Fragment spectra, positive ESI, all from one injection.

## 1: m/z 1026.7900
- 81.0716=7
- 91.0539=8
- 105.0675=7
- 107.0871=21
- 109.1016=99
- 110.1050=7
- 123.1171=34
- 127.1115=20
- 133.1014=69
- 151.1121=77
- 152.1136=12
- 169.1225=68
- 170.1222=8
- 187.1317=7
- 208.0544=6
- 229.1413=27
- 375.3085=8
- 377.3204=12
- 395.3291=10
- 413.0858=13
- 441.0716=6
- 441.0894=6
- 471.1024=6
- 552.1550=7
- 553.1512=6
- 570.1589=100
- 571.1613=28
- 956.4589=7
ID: Low-mass fragments fit 151.1121 C10H15O+, 133.1014 C10H13+, 123.1171 C9H15+, 109.1016 C8H13+, 91.0539 C7H7+. Retention time: 380 s.

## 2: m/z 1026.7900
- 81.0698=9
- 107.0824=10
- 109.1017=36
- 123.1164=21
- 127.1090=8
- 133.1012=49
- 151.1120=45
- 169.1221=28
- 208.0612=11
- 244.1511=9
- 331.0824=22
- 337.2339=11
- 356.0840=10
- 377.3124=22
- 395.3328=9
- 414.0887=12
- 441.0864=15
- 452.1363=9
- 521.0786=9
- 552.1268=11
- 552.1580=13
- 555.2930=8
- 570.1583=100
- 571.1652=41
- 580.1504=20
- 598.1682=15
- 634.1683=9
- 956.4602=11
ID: Low-mass fragments fit 151.1120 C10H15O+, 133.1012 C10H13+, 123.1164 C9H15+, 109.1017 C8H13+, 81.0698 C6H9+. Retention time: 381 s.

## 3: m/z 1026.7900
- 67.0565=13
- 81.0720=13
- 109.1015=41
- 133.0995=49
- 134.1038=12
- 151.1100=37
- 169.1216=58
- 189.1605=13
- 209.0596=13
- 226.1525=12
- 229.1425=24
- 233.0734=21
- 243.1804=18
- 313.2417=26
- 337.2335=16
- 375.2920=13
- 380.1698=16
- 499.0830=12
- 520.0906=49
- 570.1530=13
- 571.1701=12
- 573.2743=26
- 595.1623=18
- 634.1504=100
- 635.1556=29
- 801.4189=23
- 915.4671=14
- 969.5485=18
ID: Low-mass fragments fit 109.1015 C8H13+. Retention time: 382 s.

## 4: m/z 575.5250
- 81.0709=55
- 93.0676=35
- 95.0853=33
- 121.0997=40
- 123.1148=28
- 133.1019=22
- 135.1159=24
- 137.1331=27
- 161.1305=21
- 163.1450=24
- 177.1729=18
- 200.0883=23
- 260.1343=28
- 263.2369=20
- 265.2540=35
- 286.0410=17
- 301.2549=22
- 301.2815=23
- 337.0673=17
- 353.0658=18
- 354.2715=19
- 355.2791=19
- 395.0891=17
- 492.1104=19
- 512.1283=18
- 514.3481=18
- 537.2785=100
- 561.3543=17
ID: Low-mass fragments fit 137.1331 C10H17+, 133.1019 C10H13+, 95.0853 C7H11+. Retention time: 383 s.

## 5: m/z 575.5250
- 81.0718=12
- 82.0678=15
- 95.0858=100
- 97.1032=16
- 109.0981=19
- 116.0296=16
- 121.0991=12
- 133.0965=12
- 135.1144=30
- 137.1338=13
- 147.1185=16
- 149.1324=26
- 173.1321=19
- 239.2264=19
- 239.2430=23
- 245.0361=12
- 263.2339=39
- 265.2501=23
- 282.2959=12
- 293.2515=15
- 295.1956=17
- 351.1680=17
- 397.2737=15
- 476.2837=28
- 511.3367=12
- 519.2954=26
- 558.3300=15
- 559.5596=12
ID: Low-mass fragments fit 173.1321 C13H17+, 149.1324 C11H17+, 95.0858 C7H11+. Retention time: 384 s.

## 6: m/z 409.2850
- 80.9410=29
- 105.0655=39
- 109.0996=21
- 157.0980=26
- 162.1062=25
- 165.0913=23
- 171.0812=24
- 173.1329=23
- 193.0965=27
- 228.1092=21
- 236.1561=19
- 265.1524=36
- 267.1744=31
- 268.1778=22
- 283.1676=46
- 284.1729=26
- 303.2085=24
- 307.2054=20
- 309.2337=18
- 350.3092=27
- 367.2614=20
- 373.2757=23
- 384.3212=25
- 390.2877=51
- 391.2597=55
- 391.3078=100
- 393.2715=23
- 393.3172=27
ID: Low-mass fragments fit 173.1329 C13H17+, 157.0980 C7H13N2O2+, 105.0655 C3H9N2O2+. Retention time: 385 s.

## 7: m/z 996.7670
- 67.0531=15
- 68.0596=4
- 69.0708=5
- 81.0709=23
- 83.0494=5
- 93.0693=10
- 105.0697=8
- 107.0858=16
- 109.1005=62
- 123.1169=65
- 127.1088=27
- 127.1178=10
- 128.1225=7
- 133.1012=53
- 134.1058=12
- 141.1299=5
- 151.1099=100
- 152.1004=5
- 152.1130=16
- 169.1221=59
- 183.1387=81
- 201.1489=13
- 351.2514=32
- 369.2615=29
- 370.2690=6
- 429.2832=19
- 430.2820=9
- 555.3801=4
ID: Low-mass fragments fit 133.1012 C10H13+, 123.1169 C9H15+, 107.0858 C8H11+, 105.0697 C8H9+, 83.0494 C5H7O+. Retention time: 387 s.

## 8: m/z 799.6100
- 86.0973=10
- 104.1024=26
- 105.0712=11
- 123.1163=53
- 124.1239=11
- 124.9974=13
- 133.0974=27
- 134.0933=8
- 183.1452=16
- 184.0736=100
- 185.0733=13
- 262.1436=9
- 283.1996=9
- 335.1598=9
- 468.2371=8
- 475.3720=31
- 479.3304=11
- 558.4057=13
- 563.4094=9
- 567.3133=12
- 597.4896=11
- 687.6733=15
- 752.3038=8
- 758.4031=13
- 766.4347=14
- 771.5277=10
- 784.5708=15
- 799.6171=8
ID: Low-mass fragments fit 133.0974 C5H13N2O2+, 86.0973 C5H12N+. Retention time: 387 s.

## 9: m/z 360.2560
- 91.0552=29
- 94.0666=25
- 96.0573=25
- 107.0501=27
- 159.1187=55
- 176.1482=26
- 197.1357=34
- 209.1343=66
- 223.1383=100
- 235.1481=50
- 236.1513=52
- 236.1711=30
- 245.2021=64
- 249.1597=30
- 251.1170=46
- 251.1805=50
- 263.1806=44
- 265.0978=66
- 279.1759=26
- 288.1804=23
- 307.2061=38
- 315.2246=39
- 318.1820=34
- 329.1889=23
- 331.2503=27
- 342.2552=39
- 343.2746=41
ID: Low-mass fragments fit 107.0501 C7H7O+, 91.0552 C7H7+. Commonly read as 91.0552 (benzyl or tropylium), though other structures fit. Retention time: 387 s.

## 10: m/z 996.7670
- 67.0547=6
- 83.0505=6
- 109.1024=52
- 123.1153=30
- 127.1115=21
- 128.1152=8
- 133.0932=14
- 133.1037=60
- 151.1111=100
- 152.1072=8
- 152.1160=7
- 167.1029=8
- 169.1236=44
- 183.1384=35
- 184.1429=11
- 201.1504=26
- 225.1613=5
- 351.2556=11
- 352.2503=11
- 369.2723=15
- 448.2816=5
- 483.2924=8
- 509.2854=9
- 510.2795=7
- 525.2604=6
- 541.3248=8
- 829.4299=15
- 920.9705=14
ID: Low-mass fragments fit 152.1072 C9H14NO+, 67.0547 C5H7+. Retention time: 387 s.

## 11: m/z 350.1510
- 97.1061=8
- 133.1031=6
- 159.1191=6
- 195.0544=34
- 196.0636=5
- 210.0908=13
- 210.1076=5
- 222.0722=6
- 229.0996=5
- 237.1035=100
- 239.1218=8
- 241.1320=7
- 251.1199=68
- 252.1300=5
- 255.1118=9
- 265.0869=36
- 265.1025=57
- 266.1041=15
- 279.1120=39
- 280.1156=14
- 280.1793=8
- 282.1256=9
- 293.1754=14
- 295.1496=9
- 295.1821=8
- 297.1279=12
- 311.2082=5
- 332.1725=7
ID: C20H20N3O3+; most likely C20H19N3O3 as [M+H]+. No structure assigned. Retention time: 388 s.

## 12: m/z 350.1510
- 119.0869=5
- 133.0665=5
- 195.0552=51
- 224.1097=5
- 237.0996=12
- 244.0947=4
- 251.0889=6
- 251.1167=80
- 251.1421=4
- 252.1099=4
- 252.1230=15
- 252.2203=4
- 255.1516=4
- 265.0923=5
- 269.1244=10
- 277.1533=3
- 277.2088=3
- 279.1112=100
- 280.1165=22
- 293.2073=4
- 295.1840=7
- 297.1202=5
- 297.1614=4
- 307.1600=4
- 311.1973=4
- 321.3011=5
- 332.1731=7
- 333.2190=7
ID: Ion formula probably C20H20N3O3+. A better scan would help confirm this. Retention time: 388 s.

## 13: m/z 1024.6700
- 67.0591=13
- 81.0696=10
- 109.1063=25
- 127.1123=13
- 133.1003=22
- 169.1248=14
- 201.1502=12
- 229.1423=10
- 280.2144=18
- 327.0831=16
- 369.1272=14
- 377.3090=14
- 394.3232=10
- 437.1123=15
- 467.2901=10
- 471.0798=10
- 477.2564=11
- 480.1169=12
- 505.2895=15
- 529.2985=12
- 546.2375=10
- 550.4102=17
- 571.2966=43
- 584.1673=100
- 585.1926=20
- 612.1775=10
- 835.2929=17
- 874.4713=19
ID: Low-mass fragments fit 127.1123 C8H15O+, 81.0696 C6H9+. Retention time: 388 s.

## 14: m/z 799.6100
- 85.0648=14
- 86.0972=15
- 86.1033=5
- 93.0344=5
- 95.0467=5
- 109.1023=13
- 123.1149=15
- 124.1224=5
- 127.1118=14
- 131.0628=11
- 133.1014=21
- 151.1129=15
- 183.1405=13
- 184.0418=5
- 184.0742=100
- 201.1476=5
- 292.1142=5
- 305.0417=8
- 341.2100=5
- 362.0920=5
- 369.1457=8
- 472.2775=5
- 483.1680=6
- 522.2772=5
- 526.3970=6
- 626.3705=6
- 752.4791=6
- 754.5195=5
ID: Low-mass fragments fit 133.1014 C10H13+, 93.0344 C6H5O+, 86.0972 C5H12N+, 85.0648 C5H9O+. Retention time: 389 s.

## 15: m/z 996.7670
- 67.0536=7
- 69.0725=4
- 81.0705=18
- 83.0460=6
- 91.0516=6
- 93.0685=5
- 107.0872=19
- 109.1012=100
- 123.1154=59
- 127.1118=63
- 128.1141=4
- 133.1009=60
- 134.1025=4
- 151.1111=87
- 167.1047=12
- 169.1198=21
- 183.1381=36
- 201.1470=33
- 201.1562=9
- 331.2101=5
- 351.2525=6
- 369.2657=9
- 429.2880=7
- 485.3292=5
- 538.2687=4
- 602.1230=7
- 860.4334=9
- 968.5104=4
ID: Low-mass fragments fit 133.1009 C10H13+, 109.1012 C8H13+, 81.0705 C6H9+. Retention time: 389 s.

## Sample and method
Species: Lecanicillium psalliotae
MS platform: Xevo TQ MS
Medium: brown rice
Strain: H35
Project: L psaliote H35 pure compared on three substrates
